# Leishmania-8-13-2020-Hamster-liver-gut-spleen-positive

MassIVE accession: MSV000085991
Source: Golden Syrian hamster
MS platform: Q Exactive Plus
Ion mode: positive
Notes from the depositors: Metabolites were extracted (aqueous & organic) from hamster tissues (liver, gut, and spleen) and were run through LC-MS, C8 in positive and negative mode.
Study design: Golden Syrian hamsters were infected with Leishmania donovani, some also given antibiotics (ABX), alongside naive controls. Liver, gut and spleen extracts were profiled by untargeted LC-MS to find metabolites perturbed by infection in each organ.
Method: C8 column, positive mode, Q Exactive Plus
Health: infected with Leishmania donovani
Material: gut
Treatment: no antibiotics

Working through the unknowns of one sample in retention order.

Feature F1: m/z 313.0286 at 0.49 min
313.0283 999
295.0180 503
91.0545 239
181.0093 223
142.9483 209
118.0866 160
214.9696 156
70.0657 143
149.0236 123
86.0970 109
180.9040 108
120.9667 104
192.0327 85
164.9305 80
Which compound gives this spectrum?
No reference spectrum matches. No confident formula. By mass alone: 91.0545 C7H7+, 86.0970 C5H12N+, 70.0657 C4H8N+.

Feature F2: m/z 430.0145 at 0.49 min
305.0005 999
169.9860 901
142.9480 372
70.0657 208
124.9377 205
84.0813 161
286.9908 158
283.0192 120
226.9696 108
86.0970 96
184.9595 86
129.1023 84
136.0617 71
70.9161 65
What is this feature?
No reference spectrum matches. No confident formula. By mass alone: 86.0970 C5H12N+, 84.0813 C5H10N+, 70.0657 C4H8N+.

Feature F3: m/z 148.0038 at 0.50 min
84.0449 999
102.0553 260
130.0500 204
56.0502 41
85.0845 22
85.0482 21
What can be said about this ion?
The ion is C2H7NNaO3S+. Another ion of the same compound would help confirm this. Some main peaks are unassigned, so the spectrum may be mixed.
